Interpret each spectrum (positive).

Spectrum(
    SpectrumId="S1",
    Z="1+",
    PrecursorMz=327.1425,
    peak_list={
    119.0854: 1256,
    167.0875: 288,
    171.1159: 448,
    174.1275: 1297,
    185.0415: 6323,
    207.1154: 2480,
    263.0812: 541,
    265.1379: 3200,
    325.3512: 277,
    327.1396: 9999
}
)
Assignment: By mass alone: 174.1275 C12H16N+, 171.1159 C13H15+, 119.0854 C9H11+. RT = 267 s

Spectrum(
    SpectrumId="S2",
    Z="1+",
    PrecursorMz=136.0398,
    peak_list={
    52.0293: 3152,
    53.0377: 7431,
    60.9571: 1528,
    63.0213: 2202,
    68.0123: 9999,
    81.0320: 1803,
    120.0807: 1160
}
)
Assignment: Ion C7H6NO2+, likely [M+H]+ of C7H5NO2; structure open. RT = 277 s.
Peaks: 81.0320 C5H5O+; 68.0123 C3H2NO+; 53.0377 C4H5+

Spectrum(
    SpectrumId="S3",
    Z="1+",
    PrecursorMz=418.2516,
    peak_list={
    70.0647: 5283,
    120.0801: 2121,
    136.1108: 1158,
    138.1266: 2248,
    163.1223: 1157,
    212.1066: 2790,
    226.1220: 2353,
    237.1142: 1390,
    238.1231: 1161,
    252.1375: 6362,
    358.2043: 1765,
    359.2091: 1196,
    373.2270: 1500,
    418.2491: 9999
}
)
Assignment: Best ion formula, uncertain: C26H32N3O2+. RT = 284 s.
Peaks: 418.2491 precursor; 373.2270 C25H29N2O+; 359.2091 C24H27N2O+; 252.1375 C17H18NO+; 237.1142 C16H15NO+•; 226.1220 C15H16NO+; 212.1066 C14H14NO+; 163.1223 C10H15N2+; 138.1266 C9H16N+; 136.1108 C9H14N+; 120.0801 C8H10N+; 70.0647 C4H8N+

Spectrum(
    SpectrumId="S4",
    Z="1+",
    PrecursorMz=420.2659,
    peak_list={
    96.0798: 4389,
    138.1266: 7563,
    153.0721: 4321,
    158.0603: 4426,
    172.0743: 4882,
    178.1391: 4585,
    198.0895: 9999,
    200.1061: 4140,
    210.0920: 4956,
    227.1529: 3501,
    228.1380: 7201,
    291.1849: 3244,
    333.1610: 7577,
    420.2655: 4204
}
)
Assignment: By mass alone: 138.1266 C9H16N+, 96.0798 C6H10N+. RT = 265 s

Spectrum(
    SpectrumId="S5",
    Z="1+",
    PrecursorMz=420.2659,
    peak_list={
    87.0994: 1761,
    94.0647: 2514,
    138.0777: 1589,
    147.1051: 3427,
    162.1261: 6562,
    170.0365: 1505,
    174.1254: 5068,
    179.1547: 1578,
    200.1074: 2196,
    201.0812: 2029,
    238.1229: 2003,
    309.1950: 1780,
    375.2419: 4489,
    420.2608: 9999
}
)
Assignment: By mass alone: 162.1261 C11H16N+, 94.0647 C6H8N+. RT = 287 s

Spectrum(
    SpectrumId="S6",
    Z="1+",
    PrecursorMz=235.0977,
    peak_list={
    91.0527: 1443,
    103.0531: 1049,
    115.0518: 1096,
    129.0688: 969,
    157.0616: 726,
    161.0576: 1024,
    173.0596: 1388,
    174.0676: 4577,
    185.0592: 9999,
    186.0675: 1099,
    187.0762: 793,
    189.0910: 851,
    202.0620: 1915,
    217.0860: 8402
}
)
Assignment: Ion C13H15O4+, likely [M+H]+ of C13H14O4; structure open. RT = 284 s.
Peaks: 202.0620 C12H10O3+•; 189.0910 C12H13O2+; 186.0675 C12H10O2+•; 185.0592 C12H9O2+; 173.0596 C11H9O2+; 161.0576 C10H9O2+; 129.0688 C10H9+; 103.0531 C8H7+; 91.0527 C7H7+

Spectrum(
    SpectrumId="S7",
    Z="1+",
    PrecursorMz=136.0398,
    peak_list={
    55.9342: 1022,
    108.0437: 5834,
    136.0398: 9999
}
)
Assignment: Ion C7H6NO2+, likely [M+H]+ of C7H5NO2; structure open. RT = 277 s.
Possible structures for C7H5NO2 [M+H]+ (probability): 6% pyridine-2,3-dicarbaldehyde, O=Cc1cccnc1C=O; 4% furo[3,4-c]pyridin-3-ol, Oc1occ2ccncc12; 90% something else
Peaks: 136.0398 precursor; 108.0437 C6H6NO+

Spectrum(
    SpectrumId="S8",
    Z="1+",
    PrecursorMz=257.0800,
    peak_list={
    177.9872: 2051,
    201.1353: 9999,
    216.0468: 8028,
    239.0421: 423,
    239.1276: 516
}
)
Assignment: Best ion formula, uncertain: C13H14NaO4+. A better scan would help confirm this. RT = 287 s

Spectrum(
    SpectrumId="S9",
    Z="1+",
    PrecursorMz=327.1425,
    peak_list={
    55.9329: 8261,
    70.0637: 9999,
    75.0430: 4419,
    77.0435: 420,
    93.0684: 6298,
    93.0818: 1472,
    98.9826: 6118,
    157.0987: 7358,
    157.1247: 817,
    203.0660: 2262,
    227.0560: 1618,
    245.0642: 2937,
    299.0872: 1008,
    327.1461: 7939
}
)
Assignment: By mass alone: 75.0430 C3H7O2+, 70.0637 C4H8N+. Commonly read as 70.0637 (proline immonium), though other structures fit. RT = 270 s

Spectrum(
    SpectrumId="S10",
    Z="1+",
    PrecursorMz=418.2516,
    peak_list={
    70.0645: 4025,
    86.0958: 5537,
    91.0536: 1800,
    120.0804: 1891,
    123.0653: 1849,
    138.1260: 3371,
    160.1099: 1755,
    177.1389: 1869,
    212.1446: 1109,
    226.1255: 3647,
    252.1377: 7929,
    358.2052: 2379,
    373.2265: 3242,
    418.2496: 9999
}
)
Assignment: Neutral losses: CH3NO to 373.2265. By mass alone: 120.0804 C8H10N+, 91.0536 C7H7+, 86.0958 C5H12N+, 70.0645 C4H8N+. Commonly read as 120.0804 (phenylalanine immonium), 91.0536 (benzyl or tropylium), 86.0958 (leucine or isoleucine immonium), though other structures fit. RT = 287 s

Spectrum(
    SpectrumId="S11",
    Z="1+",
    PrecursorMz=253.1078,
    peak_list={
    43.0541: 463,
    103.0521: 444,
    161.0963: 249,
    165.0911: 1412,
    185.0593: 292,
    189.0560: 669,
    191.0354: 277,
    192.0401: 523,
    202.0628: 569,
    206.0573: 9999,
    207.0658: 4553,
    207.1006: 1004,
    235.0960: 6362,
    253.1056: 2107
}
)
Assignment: Ion C13H17O5+, likely [M+H]+ of C13H16O5; structure open. RT = 285 s.
Peaks: 253.1056 precursor; 235.0960 C13H15O4+; 207.1006 C12H15O3+; 206.0573 C11H10O4+•; 43.0541 C3H7+

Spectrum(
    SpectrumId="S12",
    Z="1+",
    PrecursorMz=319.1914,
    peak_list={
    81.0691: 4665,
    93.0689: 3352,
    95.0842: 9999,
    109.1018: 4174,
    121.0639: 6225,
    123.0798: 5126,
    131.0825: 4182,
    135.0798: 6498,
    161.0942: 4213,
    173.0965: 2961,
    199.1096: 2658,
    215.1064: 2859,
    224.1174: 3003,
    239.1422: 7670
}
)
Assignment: By mass alone: 95.0842 C7H11+, 93.0689 C7H9+, 81.0691 C6H9+. RT = 276 s

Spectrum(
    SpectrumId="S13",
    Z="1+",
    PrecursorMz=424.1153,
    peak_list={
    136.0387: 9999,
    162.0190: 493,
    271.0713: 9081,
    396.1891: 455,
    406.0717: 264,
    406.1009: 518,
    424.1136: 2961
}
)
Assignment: Tentative formulas, best first: C18H24ClNNaO7+ (83% of fragment height). RT = 279 s

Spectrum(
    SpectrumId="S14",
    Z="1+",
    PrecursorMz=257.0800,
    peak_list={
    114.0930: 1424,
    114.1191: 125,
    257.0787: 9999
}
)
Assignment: Best ion formula, uncertain: C13H14NaO4+. A better scan would help confirm this. RT = 281 s

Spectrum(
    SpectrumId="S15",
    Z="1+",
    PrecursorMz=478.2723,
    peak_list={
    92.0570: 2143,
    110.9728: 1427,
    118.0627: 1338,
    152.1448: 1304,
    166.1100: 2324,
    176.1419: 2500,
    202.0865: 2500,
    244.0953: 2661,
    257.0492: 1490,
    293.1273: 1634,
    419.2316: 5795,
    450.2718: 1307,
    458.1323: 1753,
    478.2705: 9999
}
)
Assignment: Best ion formula, uncertain: C28H36N3O4+. RT = 272 s.
Possible structures for C28H35N3O4 [M+H]+ (probability): 19% Marcfortine A, CN1C(=O)C23CCCCN2CC12CC1(C(=O)Nc4c1ccc1c4OC=CC(C)(C)O1)C(C)(C)C2C3; 5% CC1CCN2CC34CC5(C(=O)Nc6c5ccc5c6C(=O)CC(C)(C)O5)C(C)(C)C3CC12C(=O)N4C; 76% something else
Peaks: 478.2705 precursor; 450.2718 C27H36N3O3+; 419.2316 C26H31N2O3+; 293.1273 C18H17N2O2+; 244.0953 C14H14NO3+; 176.1419 C12H18N+; 166.1100 C9H14N2O+•

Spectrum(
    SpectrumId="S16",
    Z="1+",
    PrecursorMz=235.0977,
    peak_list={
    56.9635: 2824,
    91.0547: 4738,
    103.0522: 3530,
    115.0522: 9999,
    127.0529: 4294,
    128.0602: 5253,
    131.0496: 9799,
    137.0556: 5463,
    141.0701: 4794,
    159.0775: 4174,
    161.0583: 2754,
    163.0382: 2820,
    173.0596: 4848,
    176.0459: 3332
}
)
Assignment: Composition C13H15O4+; not identified further. A better scan would help confirm this. RT = 286 s

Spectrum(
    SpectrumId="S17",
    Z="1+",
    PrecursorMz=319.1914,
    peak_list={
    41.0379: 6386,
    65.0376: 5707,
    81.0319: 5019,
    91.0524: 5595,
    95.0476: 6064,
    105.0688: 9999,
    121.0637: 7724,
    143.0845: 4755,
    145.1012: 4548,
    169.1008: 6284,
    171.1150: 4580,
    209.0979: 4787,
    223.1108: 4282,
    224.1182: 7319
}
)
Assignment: Ion C19H27O4+, likely [M+H]+ of C19H26O4; structure open. RT = 276 s.
Peaks: 224.1182 C16H16O+•; 223.1108 C16H15O+; 171.1150 C13H15+; 169.1008 C13H13+; 145.1012 C11H13+; 143.0845 C11H11+; 121.0637 C8H9O+; 105.0688 C8H9+; 95.0476 C6H7O+; 81.0319 C5H5O+; 65.0376 C5H5+; 41.0379 C3H5+

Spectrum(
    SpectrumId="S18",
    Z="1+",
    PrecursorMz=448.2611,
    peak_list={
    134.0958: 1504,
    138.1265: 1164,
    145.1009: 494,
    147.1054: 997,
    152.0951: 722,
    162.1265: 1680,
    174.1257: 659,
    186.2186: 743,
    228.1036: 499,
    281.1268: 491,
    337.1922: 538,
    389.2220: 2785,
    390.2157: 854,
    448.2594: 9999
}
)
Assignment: Ion C27H34N3O3+, likely [M+H]+ of C27H33N3O3; structure open. A better scan would help confirm this. RT = 263 s.
Peaks: 448.2594 precursor; 390.2157 C24H28N3O2+; 389.2220 C25H29N2O2+; 337.1922 C26H25+; 281.1268 C17H17N2O2+; 174.1257 C12H16N+; 162.1265 C11H16N+; 145.1009 C11H13+; 138.1265 C9H16N+; 134.0958 C9H12N+

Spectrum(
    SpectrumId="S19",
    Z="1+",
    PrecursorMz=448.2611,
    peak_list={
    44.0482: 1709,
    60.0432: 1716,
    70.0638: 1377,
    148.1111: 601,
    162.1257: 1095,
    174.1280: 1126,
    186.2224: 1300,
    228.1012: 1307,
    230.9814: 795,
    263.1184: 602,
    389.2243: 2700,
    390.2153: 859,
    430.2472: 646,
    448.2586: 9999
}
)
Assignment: Ion C27H34N3O3+, likely [M+H]+ of C27H33N3O3; structure open. A better scan would help confirm this. RT = 265 s.
Peaks: 448.2586 precursor; 430.2472 C27H32N3O2+; 390.2153 C24H28N3O2+; 228.1012 C14H14NO2+; 162.1257 C11H16N+; 148.1111 C10H14N+; 70.0638 C4H8N+; 60.0432 C2H6NO+; 44.0482 C2H6N+

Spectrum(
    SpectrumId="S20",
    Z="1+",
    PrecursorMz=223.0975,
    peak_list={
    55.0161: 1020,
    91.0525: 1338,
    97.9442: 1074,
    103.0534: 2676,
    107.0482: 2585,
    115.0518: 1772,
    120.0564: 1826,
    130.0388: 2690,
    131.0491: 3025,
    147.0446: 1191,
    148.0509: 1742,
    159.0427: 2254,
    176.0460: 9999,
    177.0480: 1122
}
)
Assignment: Ion C12H15O4+, likely [M+H]+ of C12H14O4; structure open. RT = 272 s.
Peaks: 176.0460 C10H8O3+•; 159.0427 C10H7O2+; 148.0509 C9H8O2+•; 131.0491 C9H7O+; 120.0564 C8H8O+•; 107.0482 C7H7O+; 103.0534 C8H7+

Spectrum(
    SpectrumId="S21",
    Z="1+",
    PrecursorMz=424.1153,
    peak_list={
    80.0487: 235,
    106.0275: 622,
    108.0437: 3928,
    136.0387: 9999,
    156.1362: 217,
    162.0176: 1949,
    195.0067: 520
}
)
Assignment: Tentative formulas, best first: C21H18N3O7+ (100% of fragment height). RT = 279 s

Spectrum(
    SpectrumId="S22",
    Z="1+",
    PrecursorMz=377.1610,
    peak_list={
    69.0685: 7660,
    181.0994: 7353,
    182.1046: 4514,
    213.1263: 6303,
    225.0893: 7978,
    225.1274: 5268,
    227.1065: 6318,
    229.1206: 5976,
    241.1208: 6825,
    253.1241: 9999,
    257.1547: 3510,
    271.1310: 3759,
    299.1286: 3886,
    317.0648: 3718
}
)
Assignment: Ion C20H25O7+, likely [M+H]+ of C20H24O7; structure open. RT = 269 s.
Possible structures for C20H24O7 [M+H]+ (probability): 7% C=CC1(C)CCC2C3(OC4OC(=O)C(C=C3CC(=O)OC)C42C)C1C(=O)O; 4% C=C1CC23CC1(O)CCC2C12OC(=O)C(C)(C(=O)CC1O)C2C3C(=O)OC; 89% something else
Peaks: 271.1310 C17H19O3+; 241.1208 C16H17O2+; 229.1206 C15H17O2+; 227.1065 C15H15O2+; 225.1274 C16H17O+; 225.0893 C15H13O2+; 213.1263 C15H17O+; 181.0994 C14H13+; 69.0685 C5H9+

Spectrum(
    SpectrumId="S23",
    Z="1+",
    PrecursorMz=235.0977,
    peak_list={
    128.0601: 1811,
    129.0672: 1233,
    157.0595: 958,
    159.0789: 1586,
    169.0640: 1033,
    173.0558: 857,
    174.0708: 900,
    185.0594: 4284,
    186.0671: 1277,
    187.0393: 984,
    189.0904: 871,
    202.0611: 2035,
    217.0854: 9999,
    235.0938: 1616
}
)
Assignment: Ion C13H15O4+, likely [M+H]+ of C13H14O4; structure open. RT = 280 s.
Peaks: 235.0938 precursor; 217.0854 C13H13O3+; 202.0611 C12H10O3+•; 189.0904 C12H13O2+; 186.0671 C12H10O2+•; 185.0594 C12H9O2+; 169.0640 C12H9O+; 159.0789 C11H11O+

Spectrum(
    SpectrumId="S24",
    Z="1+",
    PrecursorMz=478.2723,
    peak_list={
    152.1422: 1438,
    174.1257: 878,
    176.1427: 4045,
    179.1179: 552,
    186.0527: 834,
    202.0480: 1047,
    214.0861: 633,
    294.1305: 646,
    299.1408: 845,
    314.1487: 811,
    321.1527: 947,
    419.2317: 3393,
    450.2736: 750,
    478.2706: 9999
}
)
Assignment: Neutral losses: CO to 450.2736. By mass alone: 152.1422 C10H18N+. RT = 269 s

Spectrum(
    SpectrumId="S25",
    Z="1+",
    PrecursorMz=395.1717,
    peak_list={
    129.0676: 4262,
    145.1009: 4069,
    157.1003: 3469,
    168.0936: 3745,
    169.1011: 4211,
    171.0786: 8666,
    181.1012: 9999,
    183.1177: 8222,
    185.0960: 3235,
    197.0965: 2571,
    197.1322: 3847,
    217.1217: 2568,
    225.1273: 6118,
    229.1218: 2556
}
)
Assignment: Ion C20H27O8+, likely [M+H]+ of C20H26O8; structure open. RT = 268 s.
Peaks: 229.1218 C15H17O2+; 225.1273 C16H17O+; 217.1217 C14H17O2+; 197.1322 C15H17+; 185.0960 C13H13O+; 171.0786 C12H11O+; 169.1011 C13H13+; 157.1003 C12H13+; 145.1009 C11H13+

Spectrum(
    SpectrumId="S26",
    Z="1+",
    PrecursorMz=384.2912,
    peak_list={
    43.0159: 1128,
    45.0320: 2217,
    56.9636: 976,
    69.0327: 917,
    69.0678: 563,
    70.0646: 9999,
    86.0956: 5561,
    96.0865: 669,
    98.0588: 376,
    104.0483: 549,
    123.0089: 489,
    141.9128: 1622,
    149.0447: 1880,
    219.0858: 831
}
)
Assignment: By mass alone: 104.0483 C7H6N+, 86.0956 C5H12N+, 70.0646 C4H8N+. Commonly read as 86.0956 (leucine or isoleucine immonium), 70.0646 (proline immonium), though other structures fit. RT = 266 s

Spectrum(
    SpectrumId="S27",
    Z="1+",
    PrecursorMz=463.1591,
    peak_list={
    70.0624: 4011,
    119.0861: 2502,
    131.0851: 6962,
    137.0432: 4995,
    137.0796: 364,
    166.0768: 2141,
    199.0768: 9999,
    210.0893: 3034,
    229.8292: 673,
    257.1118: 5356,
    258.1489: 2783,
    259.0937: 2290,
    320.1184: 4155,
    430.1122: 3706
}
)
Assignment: Best ion formula, uncertain: C21H28NaO10+. Another ion of the same compound would help confirm this. RT = 271 s

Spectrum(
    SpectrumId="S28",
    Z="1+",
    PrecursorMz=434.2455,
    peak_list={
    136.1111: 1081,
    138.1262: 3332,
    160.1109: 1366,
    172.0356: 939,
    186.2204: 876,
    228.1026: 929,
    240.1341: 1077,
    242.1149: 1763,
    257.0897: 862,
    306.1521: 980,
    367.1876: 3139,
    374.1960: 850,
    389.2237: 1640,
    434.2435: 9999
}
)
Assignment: By mass alone: 160.1109 C11H14N+, 138.1262 C9H16N+, 136.1111 C9H14N+. RT = 278 s

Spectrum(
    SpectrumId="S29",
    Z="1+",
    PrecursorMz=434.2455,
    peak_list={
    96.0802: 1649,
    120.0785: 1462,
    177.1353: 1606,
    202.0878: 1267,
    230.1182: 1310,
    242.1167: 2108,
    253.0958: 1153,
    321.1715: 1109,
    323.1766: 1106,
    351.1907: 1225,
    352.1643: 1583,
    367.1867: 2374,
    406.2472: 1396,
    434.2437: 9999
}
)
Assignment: Neutral losses: CO to 406.2472. By mass alone: 96.0802 C6H10N+. RT = 276 s

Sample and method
Species: Aspergillus parvulus
Mass spectrometer: 6545 Q-TOF LC/MS
Strain: IBT 22039
Medium: malt extract autolysate agar (Oxoid)
Setting: agar plate screening
Study: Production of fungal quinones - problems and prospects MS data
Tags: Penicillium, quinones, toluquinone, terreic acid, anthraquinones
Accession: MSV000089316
